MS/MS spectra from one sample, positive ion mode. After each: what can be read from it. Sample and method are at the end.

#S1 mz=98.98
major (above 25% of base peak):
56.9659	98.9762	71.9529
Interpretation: Likely inorganic or metal-containing ion. Estimated probability 0.80. RT = 38.3 min

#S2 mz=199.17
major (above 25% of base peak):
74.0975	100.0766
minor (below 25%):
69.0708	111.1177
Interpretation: By mass alone: 111.1177 C8H15+, 69.0708 C5H9+. RT = 38.3 min

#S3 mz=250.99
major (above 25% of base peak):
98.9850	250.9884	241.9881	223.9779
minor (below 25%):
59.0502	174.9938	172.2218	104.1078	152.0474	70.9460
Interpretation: Likely inorganic or metal-containing ion. Estimated probability 0.80. RT = 38.4 min

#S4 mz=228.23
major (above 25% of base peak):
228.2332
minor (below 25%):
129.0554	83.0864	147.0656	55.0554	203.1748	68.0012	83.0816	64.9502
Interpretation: No annotation. RT = 38.2 min

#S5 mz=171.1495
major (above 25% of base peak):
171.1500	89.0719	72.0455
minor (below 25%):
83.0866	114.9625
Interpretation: By mass alone: 89.0719 C3H9N2O+, 83.0866 C6H11+, 72.0455 C3H6NO+. RT = 38.1 min

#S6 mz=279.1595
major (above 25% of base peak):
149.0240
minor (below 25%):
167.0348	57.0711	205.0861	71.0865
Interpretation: Unassigned. RT = 38.3 min

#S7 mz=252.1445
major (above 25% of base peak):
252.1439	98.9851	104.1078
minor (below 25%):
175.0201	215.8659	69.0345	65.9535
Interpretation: By mass alone: 104.1078 C5H14NO+, 69.0345 C4H5O+. RT = 38.4 min

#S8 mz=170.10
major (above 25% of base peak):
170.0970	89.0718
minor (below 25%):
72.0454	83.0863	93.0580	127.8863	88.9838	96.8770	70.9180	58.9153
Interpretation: By mass alone: 83.0863 C6H11+. RT = 38.4 min

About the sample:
Organism: Geodermatophilaceae_bacterium
Instrument: Q Exactive
Preparation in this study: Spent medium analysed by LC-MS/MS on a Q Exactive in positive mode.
Strain: URHA0031
Method: Q Exactive, positive mode, LC-MS/MS
Material: spent medium
Treatment: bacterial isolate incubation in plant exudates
Project: Avena isolates exudates uptake
